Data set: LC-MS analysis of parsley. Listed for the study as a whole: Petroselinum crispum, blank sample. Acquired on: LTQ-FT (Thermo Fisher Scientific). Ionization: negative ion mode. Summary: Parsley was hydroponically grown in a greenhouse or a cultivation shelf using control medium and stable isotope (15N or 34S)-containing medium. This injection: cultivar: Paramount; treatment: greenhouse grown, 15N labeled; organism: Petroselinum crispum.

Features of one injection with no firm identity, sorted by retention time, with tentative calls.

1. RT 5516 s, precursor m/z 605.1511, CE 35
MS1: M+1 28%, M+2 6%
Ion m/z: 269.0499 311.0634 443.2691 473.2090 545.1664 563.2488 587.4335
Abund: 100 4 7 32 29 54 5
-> Best ion formula, uncertain: C28H29O15-. This scan alone may not settle the call.

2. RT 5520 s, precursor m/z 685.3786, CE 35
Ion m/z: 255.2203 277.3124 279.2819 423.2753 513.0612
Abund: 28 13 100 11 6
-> Ranked ion formulas (unconfirmed): C29H58N4O12P- (68% of fragment height). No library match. The spectrum may be mixed.

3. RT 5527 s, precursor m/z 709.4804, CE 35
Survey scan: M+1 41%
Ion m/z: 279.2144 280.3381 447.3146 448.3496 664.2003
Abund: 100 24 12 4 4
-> Best ion formula, uncertain: C40H70O8P-. This scan alone may not settle the call.

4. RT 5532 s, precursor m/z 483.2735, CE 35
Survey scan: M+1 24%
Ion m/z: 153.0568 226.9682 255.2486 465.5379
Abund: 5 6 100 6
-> Best ion formula, uncertain: C22H44O9P-. This scan alone may not settle the call. Some main peaks are unassigned, so the spectrum may be mixed.

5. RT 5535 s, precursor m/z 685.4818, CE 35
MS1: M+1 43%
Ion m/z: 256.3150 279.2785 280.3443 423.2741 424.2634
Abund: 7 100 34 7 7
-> Best ion formula, uncertain: C38H70O8P-. This scan alone may not settle the call. Some main peaks are unassigned, so the spectrum may be mixed.

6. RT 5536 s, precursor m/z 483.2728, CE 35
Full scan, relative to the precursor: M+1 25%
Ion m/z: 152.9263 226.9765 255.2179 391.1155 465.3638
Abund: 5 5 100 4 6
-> Best ion formula, uncertain: C22H44O9P-. This scan alone may not settle the call. Some main peaks are unassigned, so the spectrum may be mixed.

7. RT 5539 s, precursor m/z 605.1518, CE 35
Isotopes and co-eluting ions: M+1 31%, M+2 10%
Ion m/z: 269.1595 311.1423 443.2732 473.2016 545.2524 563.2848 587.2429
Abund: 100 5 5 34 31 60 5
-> Best ion formula, uncertain: C28H29O15-. This scan alone may not settle the call. Some main peaks are unassigned, so the spectrum may be mixed.

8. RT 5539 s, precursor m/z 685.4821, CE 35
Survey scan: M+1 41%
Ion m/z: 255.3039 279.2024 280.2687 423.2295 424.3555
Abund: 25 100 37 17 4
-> Best ion formula, uncertain: C38H70O8P-. This scan alone may not settle the call. Some main peaks are unassigned, so the spectrum may be mixed.

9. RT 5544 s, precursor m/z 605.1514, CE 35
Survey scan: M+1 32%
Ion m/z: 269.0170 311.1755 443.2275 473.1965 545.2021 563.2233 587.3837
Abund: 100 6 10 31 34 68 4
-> Best ion formula, uncertain: C28H29O15-. This scan alone may not settle the call. Some main peaks are unassigned, so the spectrum may be mixed.

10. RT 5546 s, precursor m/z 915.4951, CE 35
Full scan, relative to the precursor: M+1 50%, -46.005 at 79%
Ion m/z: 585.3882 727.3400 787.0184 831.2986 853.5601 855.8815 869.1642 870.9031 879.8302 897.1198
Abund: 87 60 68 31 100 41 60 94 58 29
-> Best ion formula, uncertain: C46H75O18-. Some main peaks are unassigned, so the spectrum may be mixed.

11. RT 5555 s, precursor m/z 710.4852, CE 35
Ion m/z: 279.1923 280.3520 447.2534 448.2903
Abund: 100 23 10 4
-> Best ion formula, uncertain: C40H70O8P-. The selected precursor is its M+1 isotope peak.

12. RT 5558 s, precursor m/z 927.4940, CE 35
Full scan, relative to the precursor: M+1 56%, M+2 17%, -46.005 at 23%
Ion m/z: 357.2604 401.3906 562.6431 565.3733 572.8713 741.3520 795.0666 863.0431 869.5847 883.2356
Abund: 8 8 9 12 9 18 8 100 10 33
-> Best ion formula, uncertain: C47H75O18-. This scan alone may not settle the call. Some main peaks are unassigned, so the spectrum may be mixed.

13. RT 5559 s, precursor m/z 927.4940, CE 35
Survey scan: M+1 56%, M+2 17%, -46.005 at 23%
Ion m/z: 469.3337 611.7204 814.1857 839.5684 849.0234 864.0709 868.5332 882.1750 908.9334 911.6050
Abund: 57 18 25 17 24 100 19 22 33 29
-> Best ion formula, uncertain: C47H75O18-. This scan alone may not settle the call. Some main peaks are unassigned, so the spectrum may be mixed.

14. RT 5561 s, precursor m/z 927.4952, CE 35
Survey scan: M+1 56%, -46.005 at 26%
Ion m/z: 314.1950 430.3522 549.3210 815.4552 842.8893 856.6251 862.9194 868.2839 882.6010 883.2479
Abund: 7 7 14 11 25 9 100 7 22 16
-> Best ion formula, uncertain: C47H75O18-. This scan alone may not settle the call. Some main peaks are unassigned, so the spectrum may be mixed.

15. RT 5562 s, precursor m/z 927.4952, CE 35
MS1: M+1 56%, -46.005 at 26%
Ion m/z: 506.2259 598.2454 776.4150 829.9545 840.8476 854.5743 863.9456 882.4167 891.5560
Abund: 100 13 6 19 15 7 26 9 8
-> Best ion formula, uncertain: C47H75O18-. This scan alone may not settle the call.

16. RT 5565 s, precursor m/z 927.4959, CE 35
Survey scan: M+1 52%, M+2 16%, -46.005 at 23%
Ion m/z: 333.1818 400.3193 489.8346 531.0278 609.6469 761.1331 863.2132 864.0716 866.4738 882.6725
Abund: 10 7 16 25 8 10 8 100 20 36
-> Best ion formula, uncertain: C47H75O18-. This scan alone may not settle the call. Some main peaks are unassigned, so the spectrum may be mixed.

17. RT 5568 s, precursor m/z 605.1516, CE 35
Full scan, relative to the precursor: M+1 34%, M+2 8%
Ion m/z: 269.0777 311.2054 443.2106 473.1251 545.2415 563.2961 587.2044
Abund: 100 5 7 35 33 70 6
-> Best ion formula, uncertain: C28H29O15-. Some main peaks are unassigned, so the spectrum may be mixed.

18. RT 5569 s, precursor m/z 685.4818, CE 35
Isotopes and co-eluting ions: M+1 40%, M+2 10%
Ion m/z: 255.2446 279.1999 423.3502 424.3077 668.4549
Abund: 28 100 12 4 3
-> Ranked ion formulas (unconfirmed): C40H65N2O7- (88% of fragment height). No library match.

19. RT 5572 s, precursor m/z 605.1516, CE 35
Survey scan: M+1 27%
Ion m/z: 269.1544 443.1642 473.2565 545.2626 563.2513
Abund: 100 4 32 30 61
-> Best ion formula, uncertain: C28H29O15-. This scan alone may not settle the call. Some main peaks are unassigned, so the spectrum may be mixed.

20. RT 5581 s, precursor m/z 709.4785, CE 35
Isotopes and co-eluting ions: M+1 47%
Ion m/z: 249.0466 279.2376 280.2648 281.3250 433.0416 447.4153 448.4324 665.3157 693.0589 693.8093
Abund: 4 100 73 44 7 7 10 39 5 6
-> Best ion formula, uncertain: C40H70O8P-. This scan alone may not settle the call. Some main peaks are unassigned, so the spectrum may be mixed.

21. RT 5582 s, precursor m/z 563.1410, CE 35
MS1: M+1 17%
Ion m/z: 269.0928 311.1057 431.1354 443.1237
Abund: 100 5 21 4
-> The ion is C26H27O14-. This scan alone may not settle the call. Some main peaks are unassigned, so the spectrum may be mixed.

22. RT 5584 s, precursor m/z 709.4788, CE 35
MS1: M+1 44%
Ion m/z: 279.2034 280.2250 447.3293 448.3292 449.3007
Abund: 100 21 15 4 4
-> Best ion formula, uncertain: C40H70O8P-. This scan alone may not settle the call. Some main peaks are unassigned, so the spectrum may be mixed.

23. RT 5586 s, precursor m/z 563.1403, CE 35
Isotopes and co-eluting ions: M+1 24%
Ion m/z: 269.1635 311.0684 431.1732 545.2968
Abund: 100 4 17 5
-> The ion is C26H27O14-. This scan alone may not settle the call. Some main peaks are unassigned, so the spectrum may be mixed.

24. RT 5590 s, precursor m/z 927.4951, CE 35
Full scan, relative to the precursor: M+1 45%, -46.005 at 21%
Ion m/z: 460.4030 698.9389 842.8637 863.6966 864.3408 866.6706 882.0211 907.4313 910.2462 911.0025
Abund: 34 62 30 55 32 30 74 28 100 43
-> Best ion formula, uncertain: C47H75O18-. This scan alone may not settle the call. Some main peaks are unassigned, so the spectrum may be mixed.

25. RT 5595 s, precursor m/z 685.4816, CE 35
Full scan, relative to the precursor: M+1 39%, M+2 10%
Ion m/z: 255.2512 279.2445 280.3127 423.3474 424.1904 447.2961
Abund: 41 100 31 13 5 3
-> Best ion formula, uncertain: C38H70O8P-. This scan alone may not settle the call.

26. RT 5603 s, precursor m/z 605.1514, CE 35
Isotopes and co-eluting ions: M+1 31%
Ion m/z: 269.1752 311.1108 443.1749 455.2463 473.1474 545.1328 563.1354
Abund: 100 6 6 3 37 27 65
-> The ion is C28H29O15-.

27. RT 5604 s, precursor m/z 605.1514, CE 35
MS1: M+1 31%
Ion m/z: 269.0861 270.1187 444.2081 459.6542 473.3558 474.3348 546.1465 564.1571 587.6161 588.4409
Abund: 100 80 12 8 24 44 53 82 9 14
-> Best ion formula, uncertain: C28H29O15-. Some main peaks are unassigned, so the spectrum may be mixed.

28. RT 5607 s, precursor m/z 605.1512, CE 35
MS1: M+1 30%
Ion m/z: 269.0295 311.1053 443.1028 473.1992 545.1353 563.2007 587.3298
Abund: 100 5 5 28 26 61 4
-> Best ion formula, uncertain: C28H29O15-.

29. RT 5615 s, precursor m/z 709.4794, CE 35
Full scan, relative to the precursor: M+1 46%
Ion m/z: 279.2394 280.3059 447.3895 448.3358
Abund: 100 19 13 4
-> Best ion formula, uncertain: C40H70O8P-. This scan alone may not settle the call. Some main peaks are unassigned, so the spectrum may be mixed.

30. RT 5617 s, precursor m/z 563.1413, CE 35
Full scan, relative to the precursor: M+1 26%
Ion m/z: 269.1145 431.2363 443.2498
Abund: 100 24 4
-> Best ion formula, uncertain: C26H27O14-. This scan alone may not settle the call. Some main peaks are unassigned, so the spectrum may be mixed.

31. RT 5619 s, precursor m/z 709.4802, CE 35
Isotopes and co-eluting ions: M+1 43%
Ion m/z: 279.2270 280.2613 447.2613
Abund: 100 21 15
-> Best ion formula, uncertain: C40H70O8P-. This scan alone may not settle the call.

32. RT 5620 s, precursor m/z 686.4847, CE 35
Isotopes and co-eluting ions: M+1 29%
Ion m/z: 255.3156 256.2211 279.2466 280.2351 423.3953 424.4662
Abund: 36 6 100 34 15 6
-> [M-H]- of C38H71O8P; a weak lead is CCCCCC=CCC=CCCCCCCCC(=O)OC(COC(=O)CCCCCCCCCCCCCCC)COP(=O)(O)OC or something close to it. The selected precursor is its M+1 isotope peak.

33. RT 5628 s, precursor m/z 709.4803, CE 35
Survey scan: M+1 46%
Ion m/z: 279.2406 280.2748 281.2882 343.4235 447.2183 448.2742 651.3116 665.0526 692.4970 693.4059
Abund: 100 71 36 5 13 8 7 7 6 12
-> Best ion formula, uncertain: C40H70O8P-. This scan alone may not settle the call. Some main peaks are unassigned, so the spectrum may be mixed.

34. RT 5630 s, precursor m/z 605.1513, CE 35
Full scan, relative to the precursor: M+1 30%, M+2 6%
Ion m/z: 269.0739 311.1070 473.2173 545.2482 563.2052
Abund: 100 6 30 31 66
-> Best ion formula, uncertain: C28H29O15-. This scan alone may not settle the call. Some main peaks are unassigned, so the spectrum may be mixed.
